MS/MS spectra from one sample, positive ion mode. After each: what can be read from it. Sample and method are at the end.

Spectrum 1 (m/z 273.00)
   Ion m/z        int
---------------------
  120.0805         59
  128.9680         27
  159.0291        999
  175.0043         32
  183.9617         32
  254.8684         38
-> Low-mass fragments fit 159.0291 C6H7O5+. No confident formula. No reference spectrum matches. RT 3.2 min.

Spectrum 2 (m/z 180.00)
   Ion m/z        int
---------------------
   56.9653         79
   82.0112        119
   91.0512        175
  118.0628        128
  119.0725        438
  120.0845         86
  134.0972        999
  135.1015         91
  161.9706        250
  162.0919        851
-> Reads as inorganic or metal-containing ion. This scan alone may not settle the call. Confidence 0.78. RT 3.2 min.

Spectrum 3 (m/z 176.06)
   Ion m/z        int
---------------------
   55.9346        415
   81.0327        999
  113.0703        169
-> Reads as inorganic or metal-containing ion. This scan alone may not settle the call. Confidence 0.78. RT 3.2 min.

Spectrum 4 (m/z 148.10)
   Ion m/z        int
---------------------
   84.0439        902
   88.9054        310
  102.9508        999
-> Reads as inorganic or metal-containing ion. This scan alone may not settle the call. Confidence 0.78. RT 3.3 min.

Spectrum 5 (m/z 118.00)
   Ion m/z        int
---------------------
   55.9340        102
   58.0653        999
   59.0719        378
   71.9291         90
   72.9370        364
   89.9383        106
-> Reads as inorganic or metal-containing ion. This scan alone may not settle the call. Confidence 0.78. RT 3.3 min.

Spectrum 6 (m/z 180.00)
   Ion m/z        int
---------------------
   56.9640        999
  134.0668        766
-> Reads as inorganic or metal-containing ion. This scan alone may not settle the call. Confidence 0.78. RT 3.3 min.

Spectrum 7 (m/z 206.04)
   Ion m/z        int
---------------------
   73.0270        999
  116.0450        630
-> Reads as siloxane background ion. This scan alone may not settle the call. Confidence 0.93. RT 3.3 min.

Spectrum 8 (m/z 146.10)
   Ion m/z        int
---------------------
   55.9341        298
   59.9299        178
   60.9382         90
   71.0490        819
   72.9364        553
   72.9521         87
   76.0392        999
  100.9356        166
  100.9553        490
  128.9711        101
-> Reads as inorganic or metal-containing ion. This scan alone may not settle the call. Confidence 0.78. RT 3.3 min.

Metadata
Species: Mus musculus
Mass spectrometer: ABI Sciex 5600 TripleTOF
This injection: genotype: Ahr heterozygous (Ahr+/-); treatment: none (chow diet); material: serum; chromatography: Reversed phase; ACQUITY UPLC BEH C18 (100 x 2.1mm,1.7um)
Data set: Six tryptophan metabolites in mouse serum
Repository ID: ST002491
